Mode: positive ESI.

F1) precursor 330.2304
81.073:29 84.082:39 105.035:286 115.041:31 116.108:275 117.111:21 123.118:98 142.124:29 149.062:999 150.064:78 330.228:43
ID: Fragments with one fitting formula: 123.118 C9H15+. Ranked ion formulas (unconfirmed): C17H32NO5+ (70% of fragment height). Retention 2.9 min.

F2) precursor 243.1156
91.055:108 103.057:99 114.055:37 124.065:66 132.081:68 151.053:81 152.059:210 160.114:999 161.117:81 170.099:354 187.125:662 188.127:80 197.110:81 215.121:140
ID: Tentative composition C14H15N2O2+. A better scan would help confirm this. Retention 3.1 min.
Possible structures for C14H14N2O2 [M+H]+ (probability): cyclo(6,7-en-Pro-Phe), O=C1NC(Cc2ccccc2)C(=O)N2CCC=C12 (0.44); CC=CNc1c(NCc2ccccc2)c(=O)c1=O (0.03); other (0.53)
Peak assignments: m/z 91.055 C7H7+; m/z 132.081 C9H10N+; m/z 151.053 C7H7N2O2+; m/z 160.114 C11H14N+; m/z 170.099 C12H12N+; m/z 187.125 C12H15N2+; m/z 197.110 C13H13N2+; m/z 215.121 C13H15N2O+

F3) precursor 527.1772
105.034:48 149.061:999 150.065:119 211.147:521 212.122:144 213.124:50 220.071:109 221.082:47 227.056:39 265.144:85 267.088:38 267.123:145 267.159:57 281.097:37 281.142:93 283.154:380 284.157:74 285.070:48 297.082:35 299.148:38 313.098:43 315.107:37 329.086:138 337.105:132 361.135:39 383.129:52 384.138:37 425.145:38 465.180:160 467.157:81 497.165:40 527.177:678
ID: Ion C22H32NaO13+, likely [M+Na]+ of C22H32O13; structure open. A better scan would help confirm this. Retention 2.8 min.
Possible structures for C22H32O13 [M+Na]+ (probability): COc1cc(CC(O)CO)ccc1OC1OC(COC(=O)CC(C)(O)CC(=O)O)C(O)C(O)C1O (in silico) (0.13); other (0.87)
Peak assignments: m/z 105.034 C7H5O+; m/z 149.061 C9H9O2+; m/z 281.142 C15H21O5+; m/z 337.105 C20H17O5+; m/z 383.129 C16H24NaO9+; m/z 465.180 C21H30NaO10+; m/z 527.177 precursor

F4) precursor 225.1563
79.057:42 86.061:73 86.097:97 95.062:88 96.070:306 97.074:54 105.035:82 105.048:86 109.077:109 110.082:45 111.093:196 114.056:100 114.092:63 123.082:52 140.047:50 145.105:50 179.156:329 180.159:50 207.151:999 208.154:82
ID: Fragments with one fitting formula: 86.097 C5H12N+, 86.061 C4H8NO+. Retention 2.8 min.

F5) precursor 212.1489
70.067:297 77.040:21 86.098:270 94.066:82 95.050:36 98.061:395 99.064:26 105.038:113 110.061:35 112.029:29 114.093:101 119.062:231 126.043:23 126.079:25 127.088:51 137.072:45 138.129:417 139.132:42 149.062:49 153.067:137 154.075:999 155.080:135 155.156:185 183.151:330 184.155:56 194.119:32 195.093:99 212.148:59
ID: Fragments with one fitting formula: 138.129 C9H16N+, 94.066 C6H8N+, 86.098 C5H12N+, 70.067 C4H8N+. Often a marker: 86.098 (leucine or isoleucine immonium), 70.067 (proline immonium); isomers are possible. Retention 2.8 min.

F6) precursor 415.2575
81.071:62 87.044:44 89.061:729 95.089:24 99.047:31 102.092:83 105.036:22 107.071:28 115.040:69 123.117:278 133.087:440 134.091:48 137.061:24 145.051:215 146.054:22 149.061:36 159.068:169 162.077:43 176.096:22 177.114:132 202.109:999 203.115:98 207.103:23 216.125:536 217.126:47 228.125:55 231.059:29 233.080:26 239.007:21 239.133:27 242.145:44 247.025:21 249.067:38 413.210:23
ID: The ion is C18H39O10+. Retention 3.0 min.
Peak assignments: m/z 81.071 C6H9+; m/z 87.044 C4H7O2+; m/z 89.061 C4H9O2+; m/z 115.040 C5H7O3+; m/z 123.117 C9H15+; m/z 133.087 C6H13O3+; m/z 145.051 C6H9O4+; m/z 159.068 C7H11O4+; m/z 177.114 C8H17O4+

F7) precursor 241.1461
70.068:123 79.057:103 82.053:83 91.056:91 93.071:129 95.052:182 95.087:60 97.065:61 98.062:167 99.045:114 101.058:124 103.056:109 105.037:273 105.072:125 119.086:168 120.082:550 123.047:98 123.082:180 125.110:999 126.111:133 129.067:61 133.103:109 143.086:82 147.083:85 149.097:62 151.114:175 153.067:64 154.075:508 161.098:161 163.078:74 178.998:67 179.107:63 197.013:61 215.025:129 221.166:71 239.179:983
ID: Fragments with one fitting formula: 125.110 C7H13N2+, 95.087 C7H11+, 93.071 C7H9+. Retention 3.2 min.

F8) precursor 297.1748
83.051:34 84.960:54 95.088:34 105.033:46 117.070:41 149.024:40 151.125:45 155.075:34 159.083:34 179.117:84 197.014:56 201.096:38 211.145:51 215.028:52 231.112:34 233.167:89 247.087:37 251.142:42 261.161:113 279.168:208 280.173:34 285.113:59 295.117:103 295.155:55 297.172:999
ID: Fragments with one fitting formula: 151.125 C9H15N2+, 95.088 C7H11+. Retention 2.9 min.

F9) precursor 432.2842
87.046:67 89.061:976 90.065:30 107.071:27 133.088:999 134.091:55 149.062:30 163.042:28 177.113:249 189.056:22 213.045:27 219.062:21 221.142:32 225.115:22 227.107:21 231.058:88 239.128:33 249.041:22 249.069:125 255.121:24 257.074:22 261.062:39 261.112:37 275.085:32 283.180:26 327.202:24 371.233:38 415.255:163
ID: Likely Nonaethylene glycol, OCCOCCOCCOCCOCCOCCOCCOCCOCCO (C18H38O10, [M+NH4]+). Retention 3.0 min.
Possible structures for C18H38O10 [M+NH4]+ (probability): Nonaethylene glycol, OCCOCCOCCOCCOCCOCCOCCOCCOCCO (0.85); other (0.15)
Peak assignments: m/z 87.046 C4H7O2+; m/z 89.061 C4H9O2+; m/z 133.088 C6H13O3+; m/z 177.113 C8H17O4+; m/z 415.255 C18H39O10+

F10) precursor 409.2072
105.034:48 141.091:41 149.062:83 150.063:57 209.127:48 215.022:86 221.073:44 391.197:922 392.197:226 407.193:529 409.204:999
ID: Neutral losses: H2O to 391.197. Ranked ion formulas (unconfirmed): C17H30N4NaO6+ (88% of fragment height); C19H29N4O6+ (88% of fragment height). Retention 2.7 min.

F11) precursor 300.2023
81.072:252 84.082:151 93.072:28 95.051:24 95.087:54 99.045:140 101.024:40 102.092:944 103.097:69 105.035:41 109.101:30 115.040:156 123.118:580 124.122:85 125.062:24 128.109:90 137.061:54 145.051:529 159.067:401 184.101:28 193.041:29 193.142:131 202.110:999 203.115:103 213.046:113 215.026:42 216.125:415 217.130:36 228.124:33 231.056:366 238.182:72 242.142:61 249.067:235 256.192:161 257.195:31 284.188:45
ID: Likely magnesium adduct ion: MgC12H31NO4Na+. Retention 3.0 min.

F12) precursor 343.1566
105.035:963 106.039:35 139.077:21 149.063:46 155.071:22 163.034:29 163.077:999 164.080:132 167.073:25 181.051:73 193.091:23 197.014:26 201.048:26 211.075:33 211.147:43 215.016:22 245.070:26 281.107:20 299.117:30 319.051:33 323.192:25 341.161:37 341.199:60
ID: Tentatively Di(propylene glycol) dibenzoate, CC(COCC(C)OC(=O)c1ccccc1)OC(=O)c1ccccc1 or a related isomer (C20H22O5, [M+H]+). A better scan would help confirm this. Retention 2.8 min.
Possible structures for C20H22O5 [M+H]+ (probability): Di(propylene glycol) dibenzoate, CC(COCC(C)OC(=O)c1ccccc1)OC(=O)c1ccccc1 (0.28); 2-(2-benzoyloxypropoxy)propyl benzoate, CC(COC(=O)c1ccccc1)OCC(C)OC(=O)c1ccccc1 (0.17); 3-(3-benzoyloxypropoxy)propyl benzoate, O=C(OCCCOCCCOC(=O)c1ccccc1)c1ccccc1 (0.08); other (0.47)
Peak assignments: m/z 105.035 C7H5O+; m/z 163.077 C10H11O2+; m/z 181.051 C9H9O4+; m/z 211.147 C16H19+

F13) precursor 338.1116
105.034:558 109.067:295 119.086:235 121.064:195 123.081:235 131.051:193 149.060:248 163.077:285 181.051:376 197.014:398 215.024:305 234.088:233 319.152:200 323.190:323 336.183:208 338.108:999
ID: [M+Na]+ of C18H18O5; best candidate, uncertain: Diethylene glycol dibenzoate, O=C(OCCOCCOC(=O)c1ccccc1)c1ccccc1. What was isolated is the M+1 isotope of that ion. Retention 3.2 min.

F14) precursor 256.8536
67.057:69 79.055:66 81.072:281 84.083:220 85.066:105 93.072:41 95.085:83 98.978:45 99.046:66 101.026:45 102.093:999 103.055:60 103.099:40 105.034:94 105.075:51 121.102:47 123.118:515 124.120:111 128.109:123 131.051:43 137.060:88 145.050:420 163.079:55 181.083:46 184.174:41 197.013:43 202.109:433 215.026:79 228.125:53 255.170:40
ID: Unknown. Retention 2.8 min.

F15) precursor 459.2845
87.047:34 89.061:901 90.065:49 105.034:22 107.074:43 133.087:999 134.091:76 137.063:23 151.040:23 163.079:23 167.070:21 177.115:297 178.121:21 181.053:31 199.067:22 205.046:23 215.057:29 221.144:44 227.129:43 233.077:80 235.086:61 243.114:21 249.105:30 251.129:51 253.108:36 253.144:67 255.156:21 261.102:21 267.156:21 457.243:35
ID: Likely decaethylene glycol, OCCOCCOCCOCCOCCOCCOCCOCCOCCOCCO (C20H42O11, [M+H]+). Retention 3.1 min.
Possible structures for C20H42O11 [M+H]+ (probability): decaethylene glycol, OCCOCCOCCOCCOCCOCCOCCOCCOCCOCCO (0.85); other (0.15)
Peak assignments: m/z 89.061 C4H9O2+; m/z 133.087 C6H13O3+; m/z 177.115 C8H17O4+; m/z 227.129 C12H19O4+; m/z 251.129 C14H19O4+

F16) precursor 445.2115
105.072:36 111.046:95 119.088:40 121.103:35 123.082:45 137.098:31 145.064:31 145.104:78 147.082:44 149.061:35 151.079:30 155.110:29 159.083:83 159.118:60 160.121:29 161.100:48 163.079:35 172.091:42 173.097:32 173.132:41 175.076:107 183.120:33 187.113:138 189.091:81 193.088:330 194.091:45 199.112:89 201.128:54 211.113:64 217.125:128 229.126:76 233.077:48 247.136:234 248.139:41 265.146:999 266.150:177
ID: Tentatively dihydrophaseic acid 4-O-glucoside, CC(C=CC1(O)C2(C)COC1(C)CC(OC1OC(CO)C(O)C(O)C1O)C2)=CC(=O)O or a related isomer (C21H32O10, [M+H]+). Class: Prenol lipids. Retention 2.9 min.
Possible structures for C21H32O10 [M+H]+ (probability): dihydrophaseic acid 4-O-glucoside, CC(C=CC1(O)C2(C)COC1(C)CC(OC1OC(CO)C(O)C(O)C1O)C2)=CC(=O)O (0.68); CC1C2(OC3OC(CO)C(O)C(O)C3O)CC34CC(=O)OC3(CC(O)C4C)C1(C)CO2 (0.09); other (0.23)
Peak assignments: m/z 119.088 C9H11+; m/z 123.082 C8H11O+; m/z 145.104 C11H13+; m/z 147.082 C10H11O+; m/z 159.083 C11H11O+; m/z 159.118 C12H15+; m/z 173.132 C13H17+; m/z 175.076 C11H11O2+; m/z 187.113 C13H15O+; m/z 189.091 C12H13O2+; m/z 193.088 C11H13O3+; m/z 199.112 C14H15O+; m/z 201.128 C14H17O+; m/z 211.113 C15H15O+; m/z 217.125 C14H17O2+; m/z 229.126 C15H17O2+; m/z 247.136 C15H19O3+; m/z 265.146 C15H21O4+

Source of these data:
Sample origin: Homo sapiens
Acquired on: maXis
Preparation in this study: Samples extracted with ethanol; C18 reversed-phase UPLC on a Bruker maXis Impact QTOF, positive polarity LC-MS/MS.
Run details: material: oral cavity swab; method: C18 RP-UPLC maXis Impact positive mode; clinical group: healthy late preterm infant
Keywords: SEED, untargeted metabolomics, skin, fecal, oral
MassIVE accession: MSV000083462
